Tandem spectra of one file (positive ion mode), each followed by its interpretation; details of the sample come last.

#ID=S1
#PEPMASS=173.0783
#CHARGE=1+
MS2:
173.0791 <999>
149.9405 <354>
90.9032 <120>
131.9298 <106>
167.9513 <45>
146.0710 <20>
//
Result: Tentative composition C6H14NaO4+. RT 7.1 min.

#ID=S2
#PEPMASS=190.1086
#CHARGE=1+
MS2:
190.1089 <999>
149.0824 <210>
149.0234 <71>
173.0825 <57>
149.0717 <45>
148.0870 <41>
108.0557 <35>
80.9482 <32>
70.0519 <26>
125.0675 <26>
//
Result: Tentative composition C9H12N5+. RT 7.1 min.
Peaks:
m/z 190.1089 C9H12N5+ (precursor)
m/z 173.0825 C9H9N4+ (NH3 lost)
m/z 149.0824 C7H9N4+ (C2H3N lost)
m/z 148.0870 C8H10N3+ (CH2N2 lost)
m/z 108.0557 C5H6N3+ (C4H6N2 lost)

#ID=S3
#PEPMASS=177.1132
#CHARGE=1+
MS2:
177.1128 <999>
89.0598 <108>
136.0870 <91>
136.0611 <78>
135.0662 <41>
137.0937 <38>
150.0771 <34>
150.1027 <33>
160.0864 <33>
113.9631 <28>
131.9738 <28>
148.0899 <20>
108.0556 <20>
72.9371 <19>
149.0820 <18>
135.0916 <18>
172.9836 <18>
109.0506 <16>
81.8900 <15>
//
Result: Tentative composition C9H13N4+. RT 7.4 min.

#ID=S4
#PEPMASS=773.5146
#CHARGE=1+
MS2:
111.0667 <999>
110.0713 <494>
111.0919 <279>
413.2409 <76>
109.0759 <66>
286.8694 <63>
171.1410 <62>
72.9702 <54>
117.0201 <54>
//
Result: Unassigned. RT 8.3 min.

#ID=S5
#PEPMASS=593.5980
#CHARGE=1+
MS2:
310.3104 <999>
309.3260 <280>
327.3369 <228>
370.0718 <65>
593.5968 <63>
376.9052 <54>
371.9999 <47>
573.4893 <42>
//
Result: Likely CCCCCCCCCCCCCCCCCC(=O)NCCNC(=O)CCCCCCCCCCCCCCCCC or a close isomer (C38H76N2O2, [M+H]+). Class: Fatty Acyls. RT 10.0 min.
Peaks:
m/z 593.5968 C38H77N2O2+ (precursor)
m/z 327.3369 C20H43N2O+
m/z 310.3104 C20H40NO+
m/z 309.3260 C20H41N2+
Structure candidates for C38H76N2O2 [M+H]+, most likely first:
CCCCCCCCCCCCCCCCCC(=O)NCCNC(=O)CCCCCCCCCCCCCCCCC: 0.74
something else: 0.26

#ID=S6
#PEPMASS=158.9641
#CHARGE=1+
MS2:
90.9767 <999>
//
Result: Reads as inorganic or metal-containing ion. RT 10.2 min.

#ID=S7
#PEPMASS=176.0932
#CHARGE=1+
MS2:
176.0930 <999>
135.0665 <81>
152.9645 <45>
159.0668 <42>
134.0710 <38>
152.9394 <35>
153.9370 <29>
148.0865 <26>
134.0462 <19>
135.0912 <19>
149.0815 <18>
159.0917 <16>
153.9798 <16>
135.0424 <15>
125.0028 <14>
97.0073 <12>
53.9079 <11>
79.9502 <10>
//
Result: Composition C8H10N5+; not identified further. RT 10.3 min.

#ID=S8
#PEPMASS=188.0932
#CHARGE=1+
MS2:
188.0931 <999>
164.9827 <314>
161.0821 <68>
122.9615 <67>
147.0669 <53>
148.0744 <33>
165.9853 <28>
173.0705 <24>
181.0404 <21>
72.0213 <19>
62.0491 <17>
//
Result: Tentative composition C9H10N5+. The call may need more than this one scan. RT 10.3 min.

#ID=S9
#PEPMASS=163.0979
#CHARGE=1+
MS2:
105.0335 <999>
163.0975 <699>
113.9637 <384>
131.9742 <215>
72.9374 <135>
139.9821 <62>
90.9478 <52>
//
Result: Tentative composition C8H11N4+. The call may need more than this one scan. RT 10.4 min.

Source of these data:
Acquired on: Q Exactive
Study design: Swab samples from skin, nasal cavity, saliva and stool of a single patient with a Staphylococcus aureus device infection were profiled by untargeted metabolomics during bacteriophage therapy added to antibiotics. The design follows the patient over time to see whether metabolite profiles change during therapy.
Run type: standard
Study: Bacteriophage
MassIVE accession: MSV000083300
